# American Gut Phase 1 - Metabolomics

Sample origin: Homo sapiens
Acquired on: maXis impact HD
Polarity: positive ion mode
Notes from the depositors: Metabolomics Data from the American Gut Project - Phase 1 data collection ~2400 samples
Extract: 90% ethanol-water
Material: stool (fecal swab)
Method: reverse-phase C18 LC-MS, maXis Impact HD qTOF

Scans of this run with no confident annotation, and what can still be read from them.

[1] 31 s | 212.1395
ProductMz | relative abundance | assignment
84.954 | 6.2 | 
111.079 | 7.2 | 
125.986 | 10.2 | 
126.089 | 6.5 | 
133.092 | 7.0 | 
143.997 | 5.7 | 
165.963 | 7.5 | 
167.118 | 20.9 | C9H15N2O+
189.073 | 6.7 | 
195.112 | 68.6 | C10H15N2O2+
212.140 | 100.0 | precursor
Assignment: Ion formula C10H18N3O2+; adduct and structure open. This scan alone may not settle the call.
Chance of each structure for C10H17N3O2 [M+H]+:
- NCCCC1NC(=O)C2CCCN2C1=O (12%)
- something else (88%)

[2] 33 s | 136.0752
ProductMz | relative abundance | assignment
91.054 | 34.5 | C7H7+
107.948 | 8.9 | 
108.955 | 9.4 | 
109.060 | 10.6 | 
110.070 | 9.4 | 
119.048 | 37.9 | C8H7O+
121.066 | 12.8 | 
136.076 | 100.0 | precursor
Assignment: Ion formula C8H10NO+; adduct and structure open. This scan alone may not settle the call.

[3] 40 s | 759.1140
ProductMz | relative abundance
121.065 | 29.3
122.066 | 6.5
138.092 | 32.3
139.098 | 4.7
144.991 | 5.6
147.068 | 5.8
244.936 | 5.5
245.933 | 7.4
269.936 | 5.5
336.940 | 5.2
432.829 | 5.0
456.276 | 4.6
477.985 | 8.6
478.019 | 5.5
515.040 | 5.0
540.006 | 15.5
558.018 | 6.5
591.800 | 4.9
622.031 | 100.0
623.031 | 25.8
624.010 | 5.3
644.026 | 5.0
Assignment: Small ions: 138.092 C8H12NO+, 121.065 C8H9O+. Formula: undetermined. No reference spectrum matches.

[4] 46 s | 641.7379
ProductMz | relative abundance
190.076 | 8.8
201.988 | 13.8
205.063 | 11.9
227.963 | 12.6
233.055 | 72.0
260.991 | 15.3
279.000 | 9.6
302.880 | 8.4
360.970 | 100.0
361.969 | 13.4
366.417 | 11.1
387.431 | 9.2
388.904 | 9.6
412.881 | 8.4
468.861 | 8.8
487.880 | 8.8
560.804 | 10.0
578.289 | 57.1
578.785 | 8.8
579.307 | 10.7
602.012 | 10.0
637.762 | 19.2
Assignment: Reads as inorganic or metal-containing ion.

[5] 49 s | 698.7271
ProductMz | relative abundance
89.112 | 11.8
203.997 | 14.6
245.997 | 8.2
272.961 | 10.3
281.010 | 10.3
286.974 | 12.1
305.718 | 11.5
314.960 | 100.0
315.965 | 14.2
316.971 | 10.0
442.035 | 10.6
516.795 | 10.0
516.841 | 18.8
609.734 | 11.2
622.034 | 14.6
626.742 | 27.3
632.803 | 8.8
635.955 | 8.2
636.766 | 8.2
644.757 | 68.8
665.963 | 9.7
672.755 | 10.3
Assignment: Reads as inorganic or metal-containing ion.

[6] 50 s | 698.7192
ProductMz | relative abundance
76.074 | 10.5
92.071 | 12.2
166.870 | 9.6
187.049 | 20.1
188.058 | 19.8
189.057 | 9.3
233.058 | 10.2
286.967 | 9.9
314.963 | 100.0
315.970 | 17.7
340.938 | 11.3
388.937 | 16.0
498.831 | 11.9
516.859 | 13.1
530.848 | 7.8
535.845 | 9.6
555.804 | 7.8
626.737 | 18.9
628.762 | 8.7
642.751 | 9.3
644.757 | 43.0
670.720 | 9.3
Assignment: Reads as inorganic or metal-containing ion.

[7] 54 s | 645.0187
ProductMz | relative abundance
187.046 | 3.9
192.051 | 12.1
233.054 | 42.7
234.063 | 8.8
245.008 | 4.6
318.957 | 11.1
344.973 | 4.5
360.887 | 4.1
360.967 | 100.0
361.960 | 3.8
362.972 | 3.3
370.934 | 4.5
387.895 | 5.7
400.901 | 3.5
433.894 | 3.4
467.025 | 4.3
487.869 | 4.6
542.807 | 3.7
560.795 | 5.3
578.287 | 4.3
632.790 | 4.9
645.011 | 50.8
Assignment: Reads as inorganic or metal-containing ion.

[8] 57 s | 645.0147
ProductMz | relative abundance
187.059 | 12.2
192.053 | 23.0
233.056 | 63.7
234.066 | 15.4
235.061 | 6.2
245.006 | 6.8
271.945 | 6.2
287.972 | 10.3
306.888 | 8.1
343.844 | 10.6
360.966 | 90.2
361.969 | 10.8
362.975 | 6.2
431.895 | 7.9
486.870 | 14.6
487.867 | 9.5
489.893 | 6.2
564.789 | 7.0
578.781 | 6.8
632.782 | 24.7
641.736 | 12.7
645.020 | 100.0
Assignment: Reads as inorganic or metal-containing ion.
